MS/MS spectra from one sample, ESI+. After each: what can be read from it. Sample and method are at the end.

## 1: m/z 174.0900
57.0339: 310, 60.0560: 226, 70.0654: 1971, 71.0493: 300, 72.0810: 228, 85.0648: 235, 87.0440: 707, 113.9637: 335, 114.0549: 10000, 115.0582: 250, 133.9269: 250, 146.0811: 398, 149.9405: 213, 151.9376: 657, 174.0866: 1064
Likely formula C6H11N3O3 ([M+H]+, ion C6H12N3O3+). Estimated probability 0.86. RT = 0.3 min.
Fragment ions: m/z 174.0866 C6H12N3O3+ (precursor); m/z 114.0549 C5H8NO2+; m/z 87.0440 C4H7O2+; m/z 70.0654 C4H8N+
Structure candidates for C6H11N3O3 [M+H]+, most likely first: 26% 2-oxoarginine, N=C(N)NCCCC(=O)C(=O)O; 6% 5-(hydrazinylmethylideneamino)-2-oxopentanoic acid, NN=CNCCCC(=O)C(=O)O; 68% none of these

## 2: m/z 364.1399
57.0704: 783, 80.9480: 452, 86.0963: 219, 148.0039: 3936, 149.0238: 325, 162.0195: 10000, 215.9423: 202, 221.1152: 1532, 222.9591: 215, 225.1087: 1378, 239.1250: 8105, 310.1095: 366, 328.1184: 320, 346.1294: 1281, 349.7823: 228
Likely formula C13H27NO7S ([M+Na]+, ion C13H27NNaO7S+). This ion alone may not settle the call. Estimated probability 0.87. RT = 0.5 min.
Fragment ions: m/z 346.1294 C13H25NNaO6S+; m/z 239.1250 C11H20NaO4+; m/z 225.1087 C10H18NaO4+; m/z 57.0704 C4H9+

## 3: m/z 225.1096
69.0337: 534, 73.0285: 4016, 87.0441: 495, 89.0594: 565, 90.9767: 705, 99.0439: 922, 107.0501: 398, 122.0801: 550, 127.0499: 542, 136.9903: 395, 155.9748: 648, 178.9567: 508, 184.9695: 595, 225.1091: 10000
Best ion formula, uncertain: C10H18NaO4+. This ion alone may not settle the call. Estimated probability 0.85. RT = 0.4 min.
Fragment ions: m/z 225.1091 C10H18NaO4+ (precursor); m/z 107.0501 C7H7O+; m/z 99.0439 C5H7O2+; m/z 89.0594 C4H9O2+; m/z 87.0441 C4H7O2+; m/z 73.0285 C3H5O2+; m/z 69.0337 C4H5O+

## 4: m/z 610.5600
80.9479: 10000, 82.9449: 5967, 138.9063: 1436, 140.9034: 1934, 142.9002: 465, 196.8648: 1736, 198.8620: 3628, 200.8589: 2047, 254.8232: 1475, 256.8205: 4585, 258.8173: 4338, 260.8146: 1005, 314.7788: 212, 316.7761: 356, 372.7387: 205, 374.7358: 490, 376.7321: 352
Likely inorganic or metal-containing ion. Estimated probability 0.80. RT = 0.3 min

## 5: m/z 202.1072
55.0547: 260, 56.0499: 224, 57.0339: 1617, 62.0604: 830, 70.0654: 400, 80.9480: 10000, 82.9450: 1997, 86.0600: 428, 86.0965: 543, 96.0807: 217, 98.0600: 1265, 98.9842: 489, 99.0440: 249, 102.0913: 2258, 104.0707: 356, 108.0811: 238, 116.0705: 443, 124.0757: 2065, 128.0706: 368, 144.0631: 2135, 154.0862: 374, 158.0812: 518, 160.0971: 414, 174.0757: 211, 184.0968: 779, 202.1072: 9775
Best ion formula, uncertain: C9H16NO4+. RT = 0.3 min

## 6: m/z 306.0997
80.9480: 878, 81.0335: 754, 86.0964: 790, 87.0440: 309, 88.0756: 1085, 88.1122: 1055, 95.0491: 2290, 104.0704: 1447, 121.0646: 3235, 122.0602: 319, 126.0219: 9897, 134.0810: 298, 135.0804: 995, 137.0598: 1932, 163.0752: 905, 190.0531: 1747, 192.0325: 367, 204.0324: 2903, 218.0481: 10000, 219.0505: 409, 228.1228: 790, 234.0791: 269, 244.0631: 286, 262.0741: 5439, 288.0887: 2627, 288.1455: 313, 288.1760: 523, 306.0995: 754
Best ion formula, uncertain: C12H20NO6S+. Estimated probability 0.68. RT = 0.5 min.
Fragment ions: m/z 306.0995 C12H20NO6S+ (precursor); m/z 288.0887 C12H18NO5S+; m/z 262.0741 C10H16NO5S+; m/z 228.1228 C11H18NO4+; m/z 218.0481 C8H12NO4S+; m/z 204.0324 C7H10NO4S+; m/z 190.0531 C7H12NO3S+; m/z 163.0752 C10H11O2+; m/z 137.0598 C8H9O2+; m/z 135.0804 C9H11O+; m/z 126.0219 C2H8NO3S+; m/z 121.0646 C8H9O+; m/z 104.0704 C4H10NO2+; m/z 95.0491 C6H7O+; m/z 88.1122 C5H14N+; m/z 88.0756 C4H10NO+; m/z 86.0964 C5H12N+; m/z 81.0335 C5H5O+

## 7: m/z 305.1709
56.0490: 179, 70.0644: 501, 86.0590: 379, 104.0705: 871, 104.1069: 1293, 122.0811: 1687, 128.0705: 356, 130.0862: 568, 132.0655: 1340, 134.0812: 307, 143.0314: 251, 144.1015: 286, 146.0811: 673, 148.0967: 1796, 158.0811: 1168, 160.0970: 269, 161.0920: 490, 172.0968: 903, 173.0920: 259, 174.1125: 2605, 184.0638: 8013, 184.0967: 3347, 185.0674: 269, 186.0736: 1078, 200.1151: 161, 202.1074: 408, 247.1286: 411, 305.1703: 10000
By mass alone: 161.0920 C6H13N2O3+, 158.0811 C7H12NO3+, 148.0967 C6H14NO3+, 146.0811 C6H12NO3+, 132.0655 C5H10NO3+, 130.0862 C6H12NO2+, 122.0811 C4H12NO3+, 104.1069 C5H14NO+, 104.0705 C4H10NO2+, 70.0644 C4H8N+. Possible markers: 104.1069 (choline). RT = 0.3 min

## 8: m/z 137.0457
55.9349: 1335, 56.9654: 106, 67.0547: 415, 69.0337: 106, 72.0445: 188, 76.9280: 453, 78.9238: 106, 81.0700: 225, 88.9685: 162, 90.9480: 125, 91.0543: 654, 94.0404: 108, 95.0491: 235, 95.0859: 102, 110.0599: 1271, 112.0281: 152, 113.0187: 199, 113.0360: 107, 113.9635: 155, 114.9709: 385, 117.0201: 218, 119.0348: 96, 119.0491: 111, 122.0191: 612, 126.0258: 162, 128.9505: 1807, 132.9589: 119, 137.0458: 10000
Best ion formula, uncertain: C5H5N4O+. This scan alone may not settle the call. RT = 0.5 min

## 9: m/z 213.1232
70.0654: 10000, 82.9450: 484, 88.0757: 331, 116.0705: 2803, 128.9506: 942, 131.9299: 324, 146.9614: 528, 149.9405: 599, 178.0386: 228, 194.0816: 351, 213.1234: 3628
[M+H]+ of C10H16N2O3; a weak lead is Pro-Pro, O=C(O)C1CCCN1C(=O)C1CCCN1 or something close to it. Estimated probability 0.59. RT = 0.4 min.
Fragment ions: m/z 213.1234 C10H17N2O3+ (precursor); m/z 116.0705 C5H10NO2+; m/z 70.0654 C4H8N+
Structure candidates for C10H16N2O3 [M+H]+, most likely first: 59% Pro-Pro, O=C(O)C1CCCN1C(=O)C1CCCN1; 41% none of these

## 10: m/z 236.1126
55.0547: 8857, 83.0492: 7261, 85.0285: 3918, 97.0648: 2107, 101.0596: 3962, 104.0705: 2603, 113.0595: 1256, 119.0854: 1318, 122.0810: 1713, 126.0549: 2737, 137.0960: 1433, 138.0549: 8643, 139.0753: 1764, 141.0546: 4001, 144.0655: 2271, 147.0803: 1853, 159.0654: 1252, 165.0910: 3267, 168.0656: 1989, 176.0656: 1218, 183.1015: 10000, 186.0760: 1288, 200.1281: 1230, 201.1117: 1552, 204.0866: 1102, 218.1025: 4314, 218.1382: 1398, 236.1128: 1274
Best ion formula, uncertain: C9H18NO6+. Estimated probability 0.83. RT = 0.4 min.
Fragment ions: m/z 236.1128 C9H18NO6+ (precursor); m/z 218.1025 C9H16NO5+; m/z 204.0866 C8H14NO5+; m/z 186.0760 C8H12NO4+; m/z 168.0656 C8H10NO3+; m/z 159.0654 C7H11O4+; m/z 144.0655 C6H10NO3+; m/z 141.0546 C7H9O3+; m/z 139.0753 C8H11O2+; m/z 138.0549 C7H8NO2+; m/z 126.0549 C6H8NO2+; m/z 122.0810 C4H12NO3+; m/z 113.0595 C6H9O2+; m/z 104.0705 C4H10NO2+; m/z 101.0596 C5H9O2+; m/z 97.0648 C6H9O+; m/z 85.0285 C4H5O2+; m/z 83.0492 C5H7O+; m/z 55.0547 C4H7+
Structure candidates for C9H17NO6 [M+H]+, most likely first: 15% Methyl 2-acetamido-2-deoxy-glucopyranoside, COC1OC(CO)C(O)C(O)C1NC(C)=O; 85% none of these

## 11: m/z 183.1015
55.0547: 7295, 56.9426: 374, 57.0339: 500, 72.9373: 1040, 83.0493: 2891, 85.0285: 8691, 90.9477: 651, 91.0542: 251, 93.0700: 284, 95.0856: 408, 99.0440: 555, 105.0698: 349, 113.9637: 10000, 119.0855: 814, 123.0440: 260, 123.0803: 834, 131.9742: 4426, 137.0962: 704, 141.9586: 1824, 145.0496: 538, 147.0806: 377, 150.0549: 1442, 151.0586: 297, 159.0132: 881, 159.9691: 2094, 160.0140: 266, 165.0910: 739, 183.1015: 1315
Ion formula C10H15O3+; adduct and structure open. Possibly formed in the source. Much of the strong signal is not assigned to this ion. RT = 0.4 min

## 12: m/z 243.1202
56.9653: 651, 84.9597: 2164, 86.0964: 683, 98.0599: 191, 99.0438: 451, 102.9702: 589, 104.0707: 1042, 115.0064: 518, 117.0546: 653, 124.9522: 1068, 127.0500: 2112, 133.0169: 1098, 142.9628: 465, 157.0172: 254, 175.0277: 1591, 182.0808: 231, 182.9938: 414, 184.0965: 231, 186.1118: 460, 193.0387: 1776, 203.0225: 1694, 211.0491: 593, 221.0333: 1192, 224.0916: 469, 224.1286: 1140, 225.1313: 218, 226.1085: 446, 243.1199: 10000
By mass alone: 117.0546 C5H9O3+, 104.0707 C4H10NO2+, 86.0964 C5H12N+. Possible markers: 86.0964 (leucine or isoleucine immonium). RT = 0.5 min

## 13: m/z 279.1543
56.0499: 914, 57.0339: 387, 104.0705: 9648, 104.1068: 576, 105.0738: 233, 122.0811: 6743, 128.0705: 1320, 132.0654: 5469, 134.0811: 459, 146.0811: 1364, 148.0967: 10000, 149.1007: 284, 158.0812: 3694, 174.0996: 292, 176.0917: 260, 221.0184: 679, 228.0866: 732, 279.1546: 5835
Likely formula C11H22N2O6 ([M+H]+, ion C11H23N2O6+). Estimated probability 0.76. RT = 0.4 min.
Fragment ions: m/z 279.1546 C11H23N2O6+ (precursor); m/z 158.0812 C7H12NO3+; m/z 148.0967 C6H14NO3+; m/z 146.0811 C6H12NO3+; m/z 134.0811 C5H12NO3+; m/z 132.0654 C5H10NO3+; m/z 128.0705 C6H10NO2+; m/z 122.0811 C4H12NO3+; m/z 104.1068 C5H14NO+; m/z 104.0705 C4H10NO2+; m/z 56.0499 C3H6N+

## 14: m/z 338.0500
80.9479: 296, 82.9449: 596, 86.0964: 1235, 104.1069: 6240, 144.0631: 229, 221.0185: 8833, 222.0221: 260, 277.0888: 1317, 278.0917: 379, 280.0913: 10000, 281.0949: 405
By mass alone: 104.1069 C5H14NO+, 86.0964 C5H12N+. Possible markers: 104.1069 (choline). RT = 0.3 min

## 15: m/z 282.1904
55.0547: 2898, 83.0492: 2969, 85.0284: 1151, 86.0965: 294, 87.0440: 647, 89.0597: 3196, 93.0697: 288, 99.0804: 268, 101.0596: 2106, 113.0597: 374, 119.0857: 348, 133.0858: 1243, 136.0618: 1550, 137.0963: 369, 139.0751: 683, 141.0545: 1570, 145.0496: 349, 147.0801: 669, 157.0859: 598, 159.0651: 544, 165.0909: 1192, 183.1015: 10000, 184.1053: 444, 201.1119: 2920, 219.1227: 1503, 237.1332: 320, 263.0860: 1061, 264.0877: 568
Best ion formula, uncertain: C12H28NO6+. Estimated probability 0.69. RT = 0.4 min.
Fragment ions: m/z 219.1227 C10H19O5+; m/z 201.1119 C10H17O4+; m/z 183.1015 C10H15O3+; m/z 165.0909 C10H13O2+; m/z 147.0801 C10H11O+; m/z 141.0545 C7H9O3+; m/z 139.0751 C8H11O2+; m/z 133.0858 C6H13O3+; m/z 101.0596 C5H9O2+; m/z 89.0597 C4H9O2+; m/z 87.0440 C4H7O2+; m/z 85.0284 C4H5O2+; m/z 83.0492 C5H7O+; m/z 55.0547 C4H7+
Structure candidates for C12H24O6 [M+NH4]+, most likely first: 30% 18-Crown-6, C1COCCOCCOCCOCCOCCO1; 70% none of these

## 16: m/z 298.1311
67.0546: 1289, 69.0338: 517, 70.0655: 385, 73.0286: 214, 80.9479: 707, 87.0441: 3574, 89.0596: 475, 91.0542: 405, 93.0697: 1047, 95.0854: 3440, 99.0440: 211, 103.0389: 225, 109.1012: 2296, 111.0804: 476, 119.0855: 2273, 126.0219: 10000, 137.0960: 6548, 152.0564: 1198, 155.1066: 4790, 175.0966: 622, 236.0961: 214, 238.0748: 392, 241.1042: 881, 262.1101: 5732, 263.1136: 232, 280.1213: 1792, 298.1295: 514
Likely formula C11H23NO6S ([M+H]+, ion C11H24NO6S+). Estimated probability 0.84. RT = 0.5 min.
Fragment ions: m/z 298.1295 C11H24NO6S+ (precursor); m/z 280.1213 C11H22NO5S+; m/z 262.1101 C11H20NO4S+; m/z 175.0966 C8H15O4+; m/z 155.1066 C9H15O2+; m/z 137.0960 C9H13O+; m/z 126.0219 C2H8NO3S+; m/z 119.0855 C9H11+; m/z 111.0804 C7H11O+; m/z 109.1012 C8H13+; m/z 95.0854 C7H11+; m/z 93.0697 C7H9+; m/z 91.0542 C7H7+; m/z 89.0596 C4H9O2+; m/z 87.0441 C4H7O2+; m/z 69.0338 C4H5O+; m/z 67.0546 C5H7+

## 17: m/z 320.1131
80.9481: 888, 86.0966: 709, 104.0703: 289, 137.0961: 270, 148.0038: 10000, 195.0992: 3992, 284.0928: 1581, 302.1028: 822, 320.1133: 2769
Best ion formula, uncertain: C11H23NNaO6S+. Estimated probability 0.81. RT = 0.5 min.
Fragment ions: m/z 320.1133 C11H23NNaO6S+ (precursor); m/z 302.1028 C11H21NNaO5S+; m/z 195.0992 C9H16NaO3+; m/z 86.0966 C5H12N+

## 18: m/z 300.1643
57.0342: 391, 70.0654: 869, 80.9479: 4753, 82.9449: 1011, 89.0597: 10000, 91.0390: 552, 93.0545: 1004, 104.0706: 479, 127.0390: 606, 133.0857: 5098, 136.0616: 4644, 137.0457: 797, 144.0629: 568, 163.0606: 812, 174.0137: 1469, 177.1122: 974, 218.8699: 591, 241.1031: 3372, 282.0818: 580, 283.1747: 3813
Best ion formula, uncertain: C11H26NO8+. This ion alone may not settle the call. RT = 0.4 min

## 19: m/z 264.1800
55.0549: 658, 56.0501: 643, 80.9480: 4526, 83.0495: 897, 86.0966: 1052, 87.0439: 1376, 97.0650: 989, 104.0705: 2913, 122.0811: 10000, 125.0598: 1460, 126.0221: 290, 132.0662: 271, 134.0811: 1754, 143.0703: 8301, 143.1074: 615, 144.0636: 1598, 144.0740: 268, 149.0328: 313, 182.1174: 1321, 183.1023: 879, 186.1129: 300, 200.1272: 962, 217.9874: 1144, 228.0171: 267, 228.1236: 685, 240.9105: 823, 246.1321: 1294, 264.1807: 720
Best ion formula, uncertain: C12H26NO5+. This scan alone may not settle the call. Estimated probability 0.70. RT = 0.4 min.
Fragment ions: m/z 264.1807 C12H26NO5+ (precursor); m/z 200.1272 C10H18NO3+; m/z 183.1023 C10H15O3+; m/z 182.1174 C10H16NO2+; m/z 143.1074 C8H15O2+; m/z 143.0703 C7H11O3+; m/z 134.0811 C5H12NO3+; m/z 125.0598 C7H9O2+; m/z 122.0811 C4H12NO3+; m/z 104.0705 C4H10NO2+; m/z 97.0650 C6H9O+; m/z 87.0439 C4H7O2+; m/z 86.0966 C5H12N+; m/z 83.0495 C5H7O+; m/z 56.0501 C3H6N+; m/z 55.0549 C4H7+

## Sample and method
Source given for the study: environmental samples
Instrument: Q Exactive
Preparation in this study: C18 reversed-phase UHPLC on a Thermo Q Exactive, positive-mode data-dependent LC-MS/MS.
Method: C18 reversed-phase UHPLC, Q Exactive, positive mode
Study: EMP 500 Metabolomics
Accession: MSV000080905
